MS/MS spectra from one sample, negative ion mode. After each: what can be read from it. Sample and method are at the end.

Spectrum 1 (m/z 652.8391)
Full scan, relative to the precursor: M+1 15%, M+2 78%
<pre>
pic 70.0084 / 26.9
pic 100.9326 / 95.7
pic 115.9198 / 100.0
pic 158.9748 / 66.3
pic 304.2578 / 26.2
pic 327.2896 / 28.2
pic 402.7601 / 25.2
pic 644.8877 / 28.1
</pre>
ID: Reads as inorganic or metal-containing ion. A better scan would help confirm this. Estimated probability 0.78. tR 12.7 min. CE 30.

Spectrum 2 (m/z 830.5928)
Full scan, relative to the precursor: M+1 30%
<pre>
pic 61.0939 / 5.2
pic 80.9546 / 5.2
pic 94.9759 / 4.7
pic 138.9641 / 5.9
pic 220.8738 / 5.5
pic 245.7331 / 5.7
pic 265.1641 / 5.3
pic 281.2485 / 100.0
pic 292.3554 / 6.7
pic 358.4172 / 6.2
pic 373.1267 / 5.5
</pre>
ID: Probably PC 36:2, C44H84NO8P, as [M+HCOO]-. Estimated probability 0.75. tR 12.7 min. CE 30.
Peak formulas, by exact mass: 373.1267 = C13H26O10P-; 281.2485 = C18H33O2-

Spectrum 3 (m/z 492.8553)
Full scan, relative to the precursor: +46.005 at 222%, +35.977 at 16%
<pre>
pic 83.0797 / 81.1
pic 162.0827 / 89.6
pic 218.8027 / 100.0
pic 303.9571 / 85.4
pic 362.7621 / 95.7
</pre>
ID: Reads as inorganic or metal-containing ion. Estimated probability 0.65. tR 12.9 min. CE 30.

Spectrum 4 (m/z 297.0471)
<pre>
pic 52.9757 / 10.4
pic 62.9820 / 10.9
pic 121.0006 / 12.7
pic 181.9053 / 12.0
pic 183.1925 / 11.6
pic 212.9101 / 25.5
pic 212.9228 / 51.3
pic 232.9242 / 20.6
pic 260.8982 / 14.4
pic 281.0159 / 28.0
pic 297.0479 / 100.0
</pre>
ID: Reads as inorganic or metal-containing ion. Estimated probability 0.65. The spectrum may be mixed. tR 12.8 min. CE 30.

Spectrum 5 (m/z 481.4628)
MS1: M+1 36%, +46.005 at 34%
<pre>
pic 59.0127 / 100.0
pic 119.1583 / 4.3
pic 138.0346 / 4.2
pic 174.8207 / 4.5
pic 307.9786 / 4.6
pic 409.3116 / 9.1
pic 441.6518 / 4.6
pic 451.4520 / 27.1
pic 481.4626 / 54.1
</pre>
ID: Composition C31H61O3-; not identified further. tR 12.7 min. CE 30.

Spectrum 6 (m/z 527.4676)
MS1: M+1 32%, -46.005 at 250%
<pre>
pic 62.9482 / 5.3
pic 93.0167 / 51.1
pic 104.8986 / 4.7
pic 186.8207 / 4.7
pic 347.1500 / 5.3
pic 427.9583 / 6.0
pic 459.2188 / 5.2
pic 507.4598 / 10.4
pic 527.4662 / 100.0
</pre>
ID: Best ion formula, uncertain: C32H63O5-. Another ion of the same compound would help confirm this. tR 12.7 min. CE 30.

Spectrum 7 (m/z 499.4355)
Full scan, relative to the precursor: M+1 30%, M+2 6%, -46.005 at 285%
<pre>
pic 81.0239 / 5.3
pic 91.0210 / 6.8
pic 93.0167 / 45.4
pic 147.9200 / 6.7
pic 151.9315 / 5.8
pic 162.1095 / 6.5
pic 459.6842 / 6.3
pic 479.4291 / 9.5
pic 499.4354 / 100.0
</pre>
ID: Best ion formula, uncertain: C30H59O5-. Another ion of the same compound would help confirm this. tR 12.8 min. CE 30.

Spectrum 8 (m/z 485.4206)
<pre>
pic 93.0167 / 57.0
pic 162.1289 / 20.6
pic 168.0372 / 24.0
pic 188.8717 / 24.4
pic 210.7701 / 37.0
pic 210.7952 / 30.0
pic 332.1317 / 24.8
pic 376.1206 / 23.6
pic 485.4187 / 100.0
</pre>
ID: Best ion formula, uncertain: C29H57O5-. Another ion of the same compound would help confirm this. Some main peaks are unassigned, so the spectrum may be mixed. The spectrum may be mixed. tR 13.0 min. CE 30.

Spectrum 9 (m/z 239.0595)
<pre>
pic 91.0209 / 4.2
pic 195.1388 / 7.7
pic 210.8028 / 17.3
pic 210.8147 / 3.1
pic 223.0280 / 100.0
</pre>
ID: Tentative formulas, best first: C8H15O6S- (42% of fragment height); C11H12ClN2O2- (38% of fragment height). tR 12.8 min. CE 30.

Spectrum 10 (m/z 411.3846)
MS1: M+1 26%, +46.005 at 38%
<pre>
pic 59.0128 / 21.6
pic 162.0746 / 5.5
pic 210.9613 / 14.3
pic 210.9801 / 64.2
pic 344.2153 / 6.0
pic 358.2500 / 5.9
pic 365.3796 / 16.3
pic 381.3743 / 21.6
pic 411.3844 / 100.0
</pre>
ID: Best ion formula, uncertain: C26H51O3-. tR 12.8 min. CE 30.

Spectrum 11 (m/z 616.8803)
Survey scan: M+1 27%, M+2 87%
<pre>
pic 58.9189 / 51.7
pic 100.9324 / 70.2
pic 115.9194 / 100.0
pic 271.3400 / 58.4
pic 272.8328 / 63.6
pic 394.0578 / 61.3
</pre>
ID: Reads as inorganic or metal-containing ion. Estimated probability 0.65. tR 12.8 min. CE 30.

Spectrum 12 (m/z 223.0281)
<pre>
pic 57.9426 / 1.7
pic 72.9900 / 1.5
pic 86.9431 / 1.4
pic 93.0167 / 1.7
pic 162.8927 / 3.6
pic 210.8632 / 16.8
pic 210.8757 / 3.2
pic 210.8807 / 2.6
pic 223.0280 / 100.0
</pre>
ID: Reads as inorganic or metal-containing ion. Estimated probability 0.65. tR 12.7 min. CE 30.

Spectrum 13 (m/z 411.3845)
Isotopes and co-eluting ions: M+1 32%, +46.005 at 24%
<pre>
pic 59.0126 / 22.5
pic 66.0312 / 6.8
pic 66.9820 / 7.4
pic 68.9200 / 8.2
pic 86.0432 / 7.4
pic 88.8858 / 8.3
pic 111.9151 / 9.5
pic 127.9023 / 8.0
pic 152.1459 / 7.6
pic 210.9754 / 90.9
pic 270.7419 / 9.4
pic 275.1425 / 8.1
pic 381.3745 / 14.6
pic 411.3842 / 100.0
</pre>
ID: Best ion formula, uncertain: C26H51O3-. A better scan would help confirm this. tR 13.0 min. CE 30.

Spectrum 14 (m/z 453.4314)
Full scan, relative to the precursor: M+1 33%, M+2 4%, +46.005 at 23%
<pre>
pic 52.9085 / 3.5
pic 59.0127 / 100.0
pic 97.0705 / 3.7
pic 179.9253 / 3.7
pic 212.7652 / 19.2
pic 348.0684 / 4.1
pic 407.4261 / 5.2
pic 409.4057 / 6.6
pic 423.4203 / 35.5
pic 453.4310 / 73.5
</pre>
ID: Composition C29H57O3-; not identified further. tR 13.0 min. CE 30.

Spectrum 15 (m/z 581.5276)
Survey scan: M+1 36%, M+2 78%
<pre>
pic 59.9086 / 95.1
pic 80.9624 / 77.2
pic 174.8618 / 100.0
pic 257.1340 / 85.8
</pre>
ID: Reads as inorganic or metal-containing ion. Estimated probability 0.65. tR 13.0 min. CE 30.

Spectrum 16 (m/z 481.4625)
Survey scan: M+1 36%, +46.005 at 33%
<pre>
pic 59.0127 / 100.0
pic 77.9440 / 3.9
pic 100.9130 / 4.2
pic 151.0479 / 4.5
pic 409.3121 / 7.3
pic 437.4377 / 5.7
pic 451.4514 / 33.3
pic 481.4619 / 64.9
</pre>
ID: Composition C31H61O3-; not identified further. tR 12.9 min. CE 30.

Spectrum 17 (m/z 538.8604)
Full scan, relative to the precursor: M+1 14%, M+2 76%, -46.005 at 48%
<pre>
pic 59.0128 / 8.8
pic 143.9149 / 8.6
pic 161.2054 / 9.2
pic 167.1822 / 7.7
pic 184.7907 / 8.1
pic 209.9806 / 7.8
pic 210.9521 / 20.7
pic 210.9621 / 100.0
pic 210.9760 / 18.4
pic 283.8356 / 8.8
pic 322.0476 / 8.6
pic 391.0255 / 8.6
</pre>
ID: Reads as inorganic or metal-containing ion. Estimated probability 0.65. tR 12.8 min. CE 30.

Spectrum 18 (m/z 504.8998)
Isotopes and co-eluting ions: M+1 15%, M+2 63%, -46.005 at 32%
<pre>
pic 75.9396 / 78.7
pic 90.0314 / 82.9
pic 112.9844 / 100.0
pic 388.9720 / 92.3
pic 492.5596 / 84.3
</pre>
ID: Reads as inorganic or metal-containing ion. Estimated probability 0.65. tR 12.7 min. CE 30.

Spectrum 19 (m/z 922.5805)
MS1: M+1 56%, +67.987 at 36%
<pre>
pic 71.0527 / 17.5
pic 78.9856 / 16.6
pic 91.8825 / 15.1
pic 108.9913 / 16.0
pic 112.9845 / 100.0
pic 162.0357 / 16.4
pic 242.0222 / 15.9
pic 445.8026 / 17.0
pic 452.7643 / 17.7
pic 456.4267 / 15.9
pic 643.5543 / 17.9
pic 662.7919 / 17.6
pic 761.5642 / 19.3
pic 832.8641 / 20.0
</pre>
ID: Best ion formula, uncertain: C48H86NNaO12P-. Another ion of the same compound would help confirm this. tR 12.9 min. CE 30.

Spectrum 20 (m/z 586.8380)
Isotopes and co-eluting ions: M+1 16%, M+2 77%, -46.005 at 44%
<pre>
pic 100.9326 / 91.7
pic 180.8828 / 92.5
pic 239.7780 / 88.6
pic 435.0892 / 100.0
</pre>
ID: Reads as inorganic or metal-containing ion. Estimated probability 0.65. tR 12.8 min. CE 30.

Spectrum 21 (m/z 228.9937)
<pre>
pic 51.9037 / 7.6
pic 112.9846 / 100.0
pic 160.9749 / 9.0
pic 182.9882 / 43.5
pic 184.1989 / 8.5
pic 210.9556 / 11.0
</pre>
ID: Best ion formula, uncertain: C4H3F6O4-. Estimated probability 0.82. tR 12.8 min. CE 30.
Peak formulas, by exact mass: 182.9882 = C3HF6O2- (CH2O2 lost); 112.9846 = C2F3O2-

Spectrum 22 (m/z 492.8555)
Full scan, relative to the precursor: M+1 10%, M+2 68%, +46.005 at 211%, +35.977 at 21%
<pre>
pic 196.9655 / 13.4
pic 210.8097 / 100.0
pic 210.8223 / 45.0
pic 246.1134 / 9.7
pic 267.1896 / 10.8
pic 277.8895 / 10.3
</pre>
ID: Reads as inorganic or metal-containing ion. Estimated probability 0.65. tR 12.8 min. CE 30.

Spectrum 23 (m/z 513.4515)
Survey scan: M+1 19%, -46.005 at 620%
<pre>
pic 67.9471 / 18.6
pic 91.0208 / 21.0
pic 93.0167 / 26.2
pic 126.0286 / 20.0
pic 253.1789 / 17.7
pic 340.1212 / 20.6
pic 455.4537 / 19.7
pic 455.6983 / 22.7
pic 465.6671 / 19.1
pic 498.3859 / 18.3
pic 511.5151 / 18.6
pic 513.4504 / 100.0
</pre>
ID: Best ion formula, uncertain: C31H61O5-. Another ion of the same compound would help confirm this. Some main peaks are unassigned, so the spectrum may be mixed. tR 12.9 min. CE 30.

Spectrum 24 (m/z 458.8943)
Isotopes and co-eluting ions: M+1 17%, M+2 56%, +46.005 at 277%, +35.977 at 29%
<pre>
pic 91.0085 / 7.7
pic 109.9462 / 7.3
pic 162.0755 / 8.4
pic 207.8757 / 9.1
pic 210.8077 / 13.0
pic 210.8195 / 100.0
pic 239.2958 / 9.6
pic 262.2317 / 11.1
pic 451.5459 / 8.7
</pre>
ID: Reads as inorganic or metal-containing ion. Estimated probability 0.65. tR 12.9 min. CE 30.

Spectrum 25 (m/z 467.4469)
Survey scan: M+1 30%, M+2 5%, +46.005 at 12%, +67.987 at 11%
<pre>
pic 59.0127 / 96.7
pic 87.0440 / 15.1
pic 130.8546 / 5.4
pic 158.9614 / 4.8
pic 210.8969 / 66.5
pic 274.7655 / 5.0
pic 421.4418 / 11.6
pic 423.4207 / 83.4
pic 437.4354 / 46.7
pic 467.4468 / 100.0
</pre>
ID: Composition C30H59O3-; not identified further. tR 12.9 min. CE 30.

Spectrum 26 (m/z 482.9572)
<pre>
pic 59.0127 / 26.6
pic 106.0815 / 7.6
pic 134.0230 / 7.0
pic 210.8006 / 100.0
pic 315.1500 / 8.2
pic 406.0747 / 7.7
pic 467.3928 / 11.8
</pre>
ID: Reads as inorganic or metal-containing ion. A better scan would help confirm this. Estimated probability 0.78. The spectrum may be mixed. tR 12.8 min. CE 30.

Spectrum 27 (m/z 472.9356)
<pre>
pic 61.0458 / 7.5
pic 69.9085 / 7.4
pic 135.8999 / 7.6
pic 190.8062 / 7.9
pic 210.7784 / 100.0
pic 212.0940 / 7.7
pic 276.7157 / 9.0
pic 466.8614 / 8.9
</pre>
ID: Reads as inorganic or metal-containing ion. Estimated probability 0.65. The spectrum may be mixed. tR 12.9 min. CE 30.

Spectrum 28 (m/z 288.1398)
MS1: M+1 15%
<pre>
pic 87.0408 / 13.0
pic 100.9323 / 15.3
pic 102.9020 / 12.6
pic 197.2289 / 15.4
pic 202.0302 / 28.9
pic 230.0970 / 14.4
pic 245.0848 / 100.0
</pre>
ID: Tentative formulas, best first: C20H18NO- (40% of fragment height). Top candidate: [M-H]- of C20H19NO. tR 12.8 min. CE 30.

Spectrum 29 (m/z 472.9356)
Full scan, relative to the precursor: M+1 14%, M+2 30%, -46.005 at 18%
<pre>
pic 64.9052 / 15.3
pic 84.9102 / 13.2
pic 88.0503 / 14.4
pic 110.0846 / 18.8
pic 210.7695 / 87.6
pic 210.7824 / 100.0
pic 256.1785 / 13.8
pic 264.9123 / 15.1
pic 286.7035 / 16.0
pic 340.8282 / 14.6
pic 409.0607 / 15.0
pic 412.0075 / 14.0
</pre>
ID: Reads as inorganic or metal-containing ion. Estimated probability 0.65. tR 13.0 min. CE 30.

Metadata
MS platform: Thermo Q Exactive HF-X Orbitrap
Run type: pooled QC
Method: reversed phase C30, polarity switching
Sample: material: Blood (plasma); sec fraction: QC Pool; sample source: Plasma VLDL Fraction
Dataset: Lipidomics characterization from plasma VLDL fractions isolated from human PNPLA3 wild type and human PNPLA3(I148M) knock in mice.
